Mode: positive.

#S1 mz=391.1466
5-30%: m/z 129.0663 [C5H9N2O2+]; 244.0931 [C9H14N3O5+]; 130.0499 [C5H8NO3+]; 241.0808; 259.0922 [C10H15N2O6+]; 70.0286 [C3H4NO+]; 148.0607 [C5H10NO4+]; 74.0228; 199.0714 [C8H11N2O4+]; 171.0771 [C7H11N2O3+]; 216.0976 [C8H14N3O4+]; 102.0552 [C4H8NO2+]
>30%: m/z 84.0437 [C4H6NO+]; 133.0611 [C4H9N2O3+]
Call: Tentatively Asp-Gln-Glu, NC(=O)CCC(NC(=O)C(N)CC(=O)O)C(=O)NC(CCC(=O)O)C(=O)O or a related isomer (C14H22N4O9, [M+H]+). Eluted at 85 s.

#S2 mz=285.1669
5-30%: m/z 251.1136; 226.1189 [C10H16N3O3+]; 110.0716 [C5H8N3+]; 268.1383; 138.0917 [C8H12NO+]; 83.0585; 98.0601 [C5H8NO+]; 210.0968; 208.1056
>30%: m/z 209.0926; 84.0444 [C4H6NO+]; 70.0639; 181.0971 [C9H13N2O2+]; 285.1679 [precursor]
Call: C11H21N6O3+; most likely C11H20N6O3 as [M+H]+. No structure assigned. Likely class: Carboxylic acids and derivatives. Eluted at 85 s.
Structure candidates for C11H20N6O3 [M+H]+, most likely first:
N=C(N)NCCCC1NC(=O)C(CCC(N)=O)NC1=O (in silico) (14%)
something else (86%)

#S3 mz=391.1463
5-30%: m/z 70.0279 [C3H4NO+]; 244.0925 [C9H14N3O5+]; 129.0665 [C5H9N2O2+]; 74.0234 [C2H4NO2+]; 241.0829 [C10H13N2O5+]; 130.0497 [C5H8NO3+]; 258.1087 [C10H16N3O5+]; 171.0760 [C7H11N2O3+]; 148.0599 [C5H10NO4+]; 259.0929 [C10H15N2O6+]; 87.0548 [C3H7N2O+]; 198.0875 [C8H12N3O3+]
>30%: m/z 133.0610 [C4H9N2O3+]; 84.0441 [C4H6NO+]
Call: Tentatively Asp-Gln-Glu, NC(=O)CCC(NC(=O)C(N)CC(=O)O)C(=O)NC(CCC(=O)O)C(=O)O or a related isomer (C14H22N4O9, [M+H]+). Eluted at 86 s.

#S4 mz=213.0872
5-30%: m/z 84.0801 [C5H10N+]; 111.0567; 141.0647; 74.0597 [C3H8NO+]; 69.0695 [C5H9+]; 167.0818 [C8H11N2O2+]; 83.0622; 82.0658 [C5H8N+]; 60.0591; 93.0444 [C5H5N2+]
>30%: m/z 84.0435 [C4H6NO+]; 110.0722; 140.0708 [C7H10NO2+]; 70.0648 [C4H8N+]
Call: Ion formula probably C9H13N2O4+. Eluted at 86 s.

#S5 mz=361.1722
5-30%: m/z 244.0925 [C9H14N3O5+]; 102.0552 [C4H8NO2+]; 229.1173; 55.0539 [C4H7+]; 209.0560; 226.0824 [C9H12N3O4+]; 139.0509 [C6H7N2O2+]; 181.0611 [C8H9N2O3+]
>30%: m/z 72.0802 [C4H10N+]; 118.0867 [C5H12NO2+]; 227.0662 [C9H11N2O5+]; 84.0439 [C4H6NO+]; 201.1235 [C9H17N2O3+]; 133.0607 [C4H9N2O3+]
Call: Tentatively Val-Glu-Asn, CC(C)C(N)C(=O)NC(CCC(=O)O)C(=O)NC(CC(N)=O)C(=O)O or a related isomer (C14H24N4O7, [M+H]+). Eluted at 88 s.
Structure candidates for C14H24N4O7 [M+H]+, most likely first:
Val-Glu-Asn, CC(C)C(N)C(=O)NC(CCC(=O)O)C(=O)NC(CC(N)=O)C(=O)O (16%)
something else (84%)

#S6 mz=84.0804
<5%: m/z 50.0116; 67.0533; 65.0024
5-30%: m/z 69.0568; 55.0553; 67.0416; 68.0549
>30%: m/z 84.0806 [precursor]; 56.0487 [C3H6N+]; 67.0159
Call: C5H10N+; most likely C5H11NO as [M+H-H2O]+. No structure assigned. A better scan would help confirm this. Eluted at 88 s.
Structure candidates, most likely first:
Pentanenitrile, CCCCC#N as [M+H]+ (16%)
piperidin-4-ol, OC1CCNCC1 as [M+H-H2O]+ (3%)
something else (81%)

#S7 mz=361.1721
5-30%: m/z 229.1193 [C10H17N2O4+]; 209.0559; 102.0552 [C4H8NO2+]; 226.0819 [C9H12N3O4+]; 55.0540 [C4H7+]; 84.0801 [C5H10N+]; 228.0716
>30%: m/z 72.0802 [C4H10N+]; 118.0863 [C5H12NO2+]; 227.0665 [C9H11N2O5+]; 201.1236 [C9H17N2O3+]; 244.0931 [C9H14N3O5+]; 84.0438 [C4H6NO+]; 133.0610 [C4H9N2O3+]
Call: Tentatively Val-Glu-Asn, CC(C)C(N)C(=O)NC(CCC(=O)O)C(=O)NC(CC(N)=O)C(=O)O or a related isomer (C14H24N4O7, [M+H]+). Eluted at 88 s.
Structure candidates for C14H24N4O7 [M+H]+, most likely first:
Val-Glu-Asn, CC(C)C(N)C(=O)NC(CCC(=O)O)C(=O)NC(CC(N)=O)C(=O)O (16%)
something else (84%)

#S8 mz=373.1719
5-30%: m/z 84.0441 [C4H6NO+]; 373.1717 [precursor]; 72.0802 [C4H10N+]; 204.1345 [C8H18N3O3+]; 88.0391 [C3H6NO2+]; 199.0713 [C8H11N2O4+]; 143.1177 [C7H15N2O+]; 226.1182 [C10H16N3O3+]; 70.0644 [C4H8N+]; 101.1075 [C5H13N2+]
>30%: m/z 84.0804 [C5H10N+]; 129.1024 [C6H13N2O+]; 130.0868 [C6H12NO2+]; 147.1131 [C6H15N2O2+]
Call: Tentatively PyroGlu-Asp-Lys, NCCCCC(NC(=O)C(CC(=O)O)NC(=O)C1CCC(=O)N1)C(=O)O or a related isomer (C15H24N4O7, [M+H]+). Eluted at 88 s.
Structure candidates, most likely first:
PyroGlu-Asp-Lys, NCCCCC(NC(=O)C(CC(=O)O)NC(=O)C1CCC(=O)N1)C(=O)O as [M+H]+ (33%)
Glu-Asp-Lys, NCCCCC(NC(=O)C(CC(=O)O)NC(=O)C(N)CCC(=O)O)C(=O)O as [M+H-H2O]+ (3%)
something else (64%)

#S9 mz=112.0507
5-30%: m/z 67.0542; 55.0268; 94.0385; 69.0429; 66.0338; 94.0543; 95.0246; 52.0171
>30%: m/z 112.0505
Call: Composition C4H6N3O+; not identified further. May be an in-source fragment. Eluted at 88 s.

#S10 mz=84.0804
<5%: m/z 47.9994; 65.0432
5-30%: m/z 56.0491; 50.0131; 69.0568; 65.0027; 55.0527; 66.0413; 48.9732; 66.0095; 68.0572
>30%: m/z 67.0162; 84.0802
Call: Ion formula probably C5H10N+. A better scan would help confirm this. Eluted at 89 s.

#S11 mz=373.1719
5-30%: m/z 84.0437 [C4H6NO+]; 204.1342 [C8H18N3O3+]; 262.1407 [C10H20N3O5+]; 88.0385 [C3H6NO2+]; 72.0802 [C4H10N+]; 70.0279 [C3H4NO+]; 136.0613 [C4H10NO4+]; 101.1076 [C5H13N2+]; 181.0617 [C8H9N2O3+]
>30%: m/z 84.0802 [C5H10N+]; 147.1130 [C6H15N2O2+]; 130.0862 [C6H12NO2+]; 129.1023 [C6H13N2O+]; 373.1727 [precursor]
Call: Tentatively PyroGlu-Asp-Lys, NCCCCC(NC(=O)C(CC(=O)O)NC(=O)C1CCC(=O)N1)C(=O)O or a related isomer (C15H24N4O7, [M+H]+). Eluted at 89 s.
Structure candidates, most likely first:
PyroGlu-Asp-Lys, NCCCCC(NC(=O)C(CC(=O)O)NC(=O)C1CCC(=O)N1)C(=O)O as [M+H]+ (33%)
Glu-Asp-Lys, NCCCCC(NC(=O)C(CC(=O)O)NC(=O)C(N)CCC(=O)O)C(=O)O as [M+H-H2O]+ (3%)
something else (64%)

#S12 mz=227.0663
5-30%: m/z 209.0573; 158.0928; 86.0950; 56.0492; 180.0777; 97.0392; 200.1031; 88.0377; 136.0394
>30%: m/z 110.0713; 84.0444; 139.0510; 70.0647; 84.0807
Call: Ion formula probably C9H11N2O5+. Eluted at 89 s.

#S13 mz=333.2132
<5%: m/z 130.1054; 110.0714 [C5H8N3+]; 84.0444; 217.0807; 199.0700; 234.1455
5-30%: m/z 216.1346 [C9H18N3O3+]; 118.0862 [C5H12NO2+]; 72.0798 [C4H10N+]; 60.0437 [C2H6NO+]; 70.0645 [C4H8N+]; 246.1802
>30%: m/z 129.1022 [C6H13N2O+]; 84.0805 [C5H10N+]
Call: Tentatively Ser-Lys-Val, CC(C)C(NC(=O)C(CCCCN)NC(=O)C(N)CO)C(=O)O or a related isomer (C14H28N4O5, [M+H]+). Eluted at 90 s.
Structure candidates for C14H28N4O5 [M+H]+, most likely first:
Ser-Lys-Val, CC(C)C(NC(=O)C(CCCCN)NC(=O)C(N)CO)C(=O)O (54%)
something else (46%)

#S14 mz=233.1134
<5%: m/z 141.0688; 75.0630; 186.0938
5-30%: m/z 55.0540 [C4H7+]; 84.0802 [C5H10N+]; 74.0593 [C3H8NO+]; 56.0491 [C3H6N+]; 85.0466; 84.0443 [C4H6NO+]; 99.0550 [C4H7N2O+]; 85.0838; 71.0681
>30%: m/z 72.0805 [C4H10N+]; 70.0645 [C4H8N+]
Call: Tentatively N2-Succinyl-ornithine, NCCCC(NC(=O)CCC(=O)O)C(=O)O (C9H16N2O5, [M+H]+). Likely class: Carboxylic acids and derivatives. A better scan would help confirm this. Eluted at 90 s.
Structure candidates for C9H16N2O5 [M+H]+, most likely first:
N2-Succinyl-ornithine, NCCCC(NC(=O)CCC(=O)O)C(=O)O (68%)
something else (32%)

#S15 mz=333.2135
<5%: m/z 56.0490 [C3H6N+]; 198.1235; 217.1321; 55.0531; 229.1532
5-30%: m/z 216.1345 [C9H18N3O3+]; 118.0862 [C5H12NO2+]; 72.0802 [C4H10N+]; 60.0437 [C2H6NO+]; 70.0650 [C4H8N+]; 130.1055; 234.1442 [C9H20N3O4+]
>30%: m/z 129.1025 [C6H13N2O+]; 84.0806 [C5H10N+]
Call: Tentatively Ser-Lys-Val, CC(C)C(NC(=O)C(CCCCN)NC(=O)C(N)CO)C(=O)O or a related isomer (C14H28N4O5, [M+H]+). Likely class: Polypeptides. Eluted at 90 s.
Structure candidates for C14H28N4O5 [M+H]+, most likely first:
Ser-Lys-Val, CC(C)C(NC(=O)C(CCCCN)NC(=O)C(N)CO)C(=O)O (54%)
something else (46%)

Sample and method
Organism or sample type: Pseudomonas aeruginosa
Instrument: timsTOF Pro
Preparation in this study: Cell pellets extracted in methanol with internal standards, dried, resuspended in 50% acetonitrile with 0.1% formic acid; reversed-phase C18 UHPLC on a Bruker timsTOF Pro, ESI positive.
Material: bacterial cell pellet
Strain: isolate ESP046
Medium: LB medium
Extract: methanol
Time: grown to OD600 about 2
Method: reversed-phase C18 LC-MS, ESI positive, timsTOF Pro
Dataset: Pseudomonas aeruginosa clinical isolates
